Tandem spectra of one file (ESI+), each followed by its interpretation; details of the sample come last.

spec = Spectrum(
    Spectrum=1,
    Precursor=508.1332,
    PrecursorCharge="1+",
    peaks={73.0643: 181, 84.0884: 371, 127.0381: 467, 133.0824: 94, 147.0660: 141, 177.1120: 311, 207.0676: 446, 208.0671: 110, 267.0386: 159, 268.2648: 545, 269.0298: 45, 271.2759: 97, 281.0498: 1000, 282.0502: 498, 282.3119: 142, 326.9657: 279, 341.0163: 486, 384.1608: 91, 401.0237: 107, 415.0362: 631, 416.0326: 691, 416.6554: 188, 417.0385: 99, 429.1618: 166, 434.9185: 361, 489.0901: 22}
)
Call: Likely siloxane background ion. A better scan would help confirm this. Eluted at 1185 s.

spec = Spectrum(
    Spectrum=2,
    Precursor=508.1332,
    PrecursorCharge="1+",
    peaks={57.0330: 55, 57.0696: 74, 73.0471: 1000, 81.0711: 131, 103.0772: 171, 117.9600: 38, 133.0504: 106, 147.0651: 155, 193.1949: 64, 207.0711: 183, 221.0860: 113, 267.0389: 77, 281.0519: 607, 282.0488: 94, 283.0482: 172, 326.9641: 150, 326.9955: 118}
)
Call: Likely siloxane background ion. A better scan would help confirm this. Eluted at 1185 s.

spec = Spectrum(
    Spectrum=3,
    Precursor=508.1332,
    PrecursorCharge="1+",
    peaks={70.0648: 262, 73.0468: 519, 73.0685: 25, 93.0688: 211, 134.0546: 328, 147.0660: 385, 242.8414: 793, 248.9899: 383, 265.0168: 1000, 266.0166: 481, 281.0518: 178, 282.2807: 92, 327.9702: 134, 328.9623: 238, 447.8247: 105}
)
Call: Likely siloxane background ion. A better scan would help confirm this. Eluted at 1185 s.

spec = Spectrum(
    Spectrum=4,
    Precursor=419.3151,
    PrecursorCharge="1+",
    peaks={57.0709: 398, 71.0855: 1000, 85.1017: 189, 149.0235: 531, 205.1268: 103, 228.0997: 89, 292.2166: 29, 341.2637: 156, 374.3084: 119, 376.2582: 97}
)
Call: Fragments with one fitting formula: 85.1017 C6H13+, 71.0855 C5H11+. Eluted at 1186 s.

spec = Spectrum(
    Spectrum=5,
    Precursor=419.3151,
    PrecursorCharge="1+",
    peaks={57.0695: (749, "C4H9+"), 71.0856: (166, "C5H11+"), 73.0457: 90, 97.0750: 392, 99.8919: 104, 121.0283: (232, "C7H5O2+"), 134.9801: 433, 149.0226: (1000, "C8H5O3+"), 149.9998: 117, 184.0328: 399, 186.0531: 158, 303.1628: 146, 394.1749: 29}
)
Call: C26H43O4+; most likely C26H42O4 as [M+H]+. No structure assigned. Likely class: Benzene and substituted derivatives. Eluted at 1186 s.
Chance of each structure for C26H42O4 [M+H]+: Diisononyl phthalate, CC(C)CCCCCCOC(=O)c1ccccc1C(=O)OCCCCCCC(C)C 0.11; CC(C)CCCCCCCCOC(=O)c1ccccc1C(=O)OCCCCC(C)C 0.06; Octyl decyl phthalate, CCCCCCCCCCOC(=O)c1ccccc1C(=O)OCCCCCCCC 0.05; CC(C)CCCCCCCOC(=O)c1ccccc1C(=O)OCCCCCC(C)C 0.03; other 0.75

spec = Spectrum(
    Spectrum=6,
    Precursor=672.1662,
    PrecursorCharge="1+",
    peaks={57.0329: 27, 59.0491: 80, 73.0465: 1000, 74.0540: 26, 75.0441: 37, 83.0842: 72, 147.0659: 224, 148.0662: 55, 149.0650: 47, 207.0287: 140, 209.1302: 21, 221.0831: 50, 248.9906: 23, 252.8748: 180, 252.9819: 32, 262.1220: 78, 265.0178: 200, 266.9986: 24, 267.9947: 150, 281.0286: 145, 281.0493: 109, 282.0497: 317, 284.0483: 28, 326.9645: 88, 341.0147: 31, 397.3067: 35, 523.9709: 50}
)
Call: Likely siloxane background ion. A better scan would help confirm this. Eluted at 1187 s.

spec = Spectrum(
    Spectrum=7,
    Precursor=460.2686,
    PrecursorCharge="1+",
    peaks={73.0472: 121, 107.0841: 24, 115.0556: 65, 119.0851: (1000, "C9H11+"), 120.0872: 181, 129.0640: 37, 133.0657: 21, 135.0801: (183, "C9H11O+"), 136.0822: 35, 177.1101: 52, 386.9724: 23, 415.2086: 78}
)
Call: Tentative composition C27H34N5O2+. A better scan would help confirm this. Eluted at 1187 s.

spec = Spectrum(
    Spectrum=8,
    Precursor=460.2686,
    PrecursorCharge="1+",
    peaks={53.0374: 121, 61.0276: (61, "C2H5O2+"), 69.0350: 66, 73.0288: (111, "C3H5O2+"), 73.0646: (164, "C4H9O+"), 81.0336: (90, "C5H5O+"), 83.0471: 62, 87.0434: (127, "C4H7O2+"), 99.0463: 54, 107.0859: (141, "C8H11+"), 119.0861: (1000, "C9H11+"), 120.0903: 73, 135.0795: (168, "C9H11O+"), 147.0649: (42, "C6H11O4+"), 181.1025: 52, 392.1906: 92}
)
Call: Ion formula C26H38NO6+; adduct and structure open. A better scan would help confirm this. Eluted at 1187 s.

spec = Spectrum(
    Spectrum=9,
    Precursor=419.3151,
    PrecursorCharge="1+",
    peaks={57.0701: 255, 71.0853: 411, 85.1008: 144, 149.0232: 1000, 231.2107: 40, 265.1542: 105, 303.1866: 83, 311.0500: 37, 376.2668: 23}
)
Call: Formula candidates: C26H43O4+ (71% of fragment height). Top candidate: [M+H]+ of C26H42O4. If C26H43O4+: assigned ions: 149.0232 C8H5O3+, 85.1008 C6H13+, 71.0853 C5H11+, 57.0701 C4H9+. Eluted at 1188 s.

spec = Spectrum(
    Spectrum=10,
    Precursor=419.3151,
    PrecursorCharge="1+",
    peaks={57.0703: (466, "C4H9+"), 59.0487: (87, "C3H7O+"), 64.9773: 35, 93.0699: (186, "C7H9+"), 121.0287: 35, 149.0231: (1000, "C8H5O3+"), 163.1246: 160, 209.1015: 54, 219.1101: 63, 232.9906: 152}
)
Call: C26H43O4+; most likely C26H42O4 as [M+H]+. No structure assigned. Likely class: Benzene and substituted derivatives. Eluted at 1188 s.
Chance of each structure for C26H42O4 [M+H]+: Octyl decyl phthalate, CCCCCCCCCCOC(=O)c1ccccc1C(=O)OCCCCCCCC 0.17; Diisononyl phthalate, CC(C)CCCCCCOC(=O)c1ccccc1C(=O)OCCCCCCC(C)C 0.09; Dinonyl phthalate, CCCCCCCCCOC(=O)c1ccccc1C(=O)OCCCCCCCCC 0.08; 1-O-heptyl 2-O-undecyl benzene-1,2-dicarboxylate, CCCCCCCCCCCOC(=O)c1ccccc1C(=O)OCCCCCCC 0.06; 2-octadecoxycarbonylbenzoic acid, CCCCCCCCCCCCCCCCCCOC(=O)c1ccccc1C(=O)O 0.04; other 0.56

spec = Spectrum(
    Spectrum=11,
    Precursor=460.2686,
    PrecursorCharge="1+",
    peaks={57.0708: (56, "C4H9+"), 89.0576: 53, 99.0439: (112, "C5H7O2+"), 103.0735: 31, 119.0854: (1000, "C9H11+"), 123.1194: 49, 129.0523: 53, 135.0813: (660, "C9H11O+"), 177.0897: (85, "C11H13O2+"), 179.1289: 87, 271.1161: (50, "C13H19O6+"), 387.1147: 26, 415.2169: 27, 417.2175: 38}
)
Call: Ion formula C26H38NO6+; adduct and structure open. A better scan would help confirm this. Eluted at 1189 s.

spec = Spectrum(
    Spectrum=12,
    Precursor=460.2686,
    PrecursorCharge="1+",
    peaks={55.0176: (139, "C3H3O+"), 69.0335: (83, "C4H5O+"), 73.0464: 75, 77.0375: (135, "C6H5+"), 83.0488: (186, "C5H7O+"), 91.0559: 40, 99.0439: (155, "C5H7O2+"), 107.0854: (362, "C8H11+"), 111.0439: (81, "C6H7O2+"), 119.0846: (1000, "C9H11+"), 135.0821: 310, 185.0948: (53, "C13H13O+"), 370.9359: 77, 373.9493: 77, 432.2627: 68}
)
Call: Ion formula C26H38NO6+; adduct and structure open. A better scan would help confirm this. Eluted at 1189 s.

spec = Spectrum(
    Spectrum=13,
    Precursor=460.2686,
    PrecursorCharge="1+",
    peaks={57.0338: (179, "C3H5O+"), 69.0340: (92, "C4H5O+"), 73.0467: 54, 79.0581: 46, 83.0478: 130, 105.0688: (133, "C8H9+"), 107.0853: (562, "C8H11+"), 117.0702: (208, "C9H9+"), 119.0855: (1000, "C9H11+"), 120.0885: 224, 134.0682: 113, 370.9414: 58, 371.9060: 89}
)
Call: Ion formula C26H38NO6+; adduct and structure open. A better scan would help confirm this. Eluted at 1189 s.

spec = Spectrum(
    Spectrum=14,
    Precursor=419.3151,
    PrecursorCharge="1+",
    peaks={57.0698: (62, "C4H9+"), 64.9760: 76, 71.0861: (1000, "C5H11+"), 85.1015: (707, "C6H13+"), 149.0230: (684, "C8H5O3+"), 165.1255: 27, 167.0311: 116, 168.0380: 220, 210.1228: 118, 262.0825: 102, 304.1289: 110, 375.3648: 38, 376.2603: (206, "C23H36O4+•")}
)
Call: Likely Diisononyl phthalate, CC(C)CCCCCCOC(=O)c1ccccc1C(=O)OCCCCCCC(C)C or a close isomer (C26H42O4, [M+H]+). Likely class: Benzene and substituted derivatives. Eluted at 1189 s.
Chance of each structure for C26H42O4 [M+H]+: Diisononyl phthalate, CC(C)CCCCCCOC(=O)c1ccccc1C(=O)OCCCCCCC(C)C 0.20; Bis(3,5,5-trimethylhexyl) phthalate, CC(CCOC(=O)c1ccccc1C(=O)OCCC(C)CC(C)(C)C)CC(C)(C)C 0.09; bis(2,4-dimethylheptyl) benzene-1,2-dicarboxylate, CCCC(C)CC(C)COC(=O)c1ccccc1C(=O)OCC(C)CC(C)CCC 0.05; Dinonyl phthalate, CCCCCCCCCOC(=O)c1ccccc1C(=O)OCCCCCCCCC 0.04; other 0.62

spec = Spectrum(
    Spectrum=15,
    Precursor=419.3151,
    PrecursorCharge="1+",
    peaks={57.0699: (1000, "C4H9+"), 71.0852: (472, "C5H11+"), 121.0298: 282, 149.0227: (728, "C8H5O3+"), 150.0257: 325, 209.1275: 308, 262.0776: 150, 302.1808: 177, 304.1417: 59, 328.9628: 95, 401.2167: 48}
)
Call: C26H43O4+; most likely C26H42O4 as [M+H]+. No structure assigned. Likely class: Benzene and substituted derivatives. A better scan would help confirm this. Eluted at 1189 s.

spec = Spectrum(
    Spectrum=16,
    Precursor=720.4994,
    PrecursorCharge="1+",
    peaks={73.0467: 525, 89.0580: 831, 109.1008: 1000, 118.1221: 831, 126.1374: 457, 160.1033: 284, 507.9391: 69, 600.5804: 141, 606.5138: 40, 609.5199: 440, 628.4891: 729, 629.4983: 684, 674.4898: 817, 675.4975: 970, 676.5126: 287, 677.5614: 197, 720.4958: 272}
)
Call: Precursor loses CO2 to 676.5126. Fragments with one fitting formula: 118.1221 C6H16NO+, 109.1008 C8H13+. Eluted at 1190 s.

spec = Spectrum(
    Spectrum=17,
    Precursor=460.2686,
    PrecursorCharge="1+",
    peaks={67.0539: (51, "C5H7+"), 91.0387: (60, "C3H7O3+"), 107.0847: 38, 111.0444: 35, 119.0855: (1000, "C9H11+"), 120.0889: 179, 131.0694: (42, "C6H11O3+"), 134.0678: 88, 135.0815: 281, 136.0816: 61, 177.1083: 37, 178.1127: 37, 282.1419: 148, 320.1696: 31, 345.1909: 64, 355.9959: 34, 386.9625: 27, 402.9380: 86, 415.2097: (102, "C24H31O6+"), 416.2091: 76}
)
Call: Ion formula C26H38NO6+; adduct and structure open. A better scan would help confirm this. Eluted at 1191 s.

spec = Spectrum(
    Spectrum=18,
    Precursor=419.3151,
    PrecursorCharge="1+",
    peaks={57.0700: (282, "C4H9+"), 71.0887: 359, 85.1002: (273, "C6H13+"), 89.0608: 156, 149.0233: (1000, "C8H5O3+"), 331.1697: 156, 375.2368: 56, 376.2506: 104, 403.2044: 32}
)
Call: C26H43O4+; most likely C26H42O4 as [M+H]+. No structure assigned. Likely class: Benzene and substituted derivatives. A better scan would help confirm this. Eluted at 1191 s.

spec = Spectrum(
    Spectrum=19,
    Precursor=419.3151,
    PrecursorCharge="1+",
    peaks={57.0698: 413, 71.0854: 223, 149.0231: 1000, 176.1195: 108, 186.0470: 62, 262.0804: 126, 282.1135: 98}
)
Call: Formula candidates: C26H43O4+ (72% of fragment height). Top candidate: [M+H]+ of C26H42O4. If C26H43O4+: fragment formulas: 149.0231 C8H5O3+, 71.0854 C5H11+, 57.0698 C4H9+. Eluted at 1191 s.

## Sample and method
MS platform: 6545 Q-TOF LC/MS
Sample metadata: run type: blank
Data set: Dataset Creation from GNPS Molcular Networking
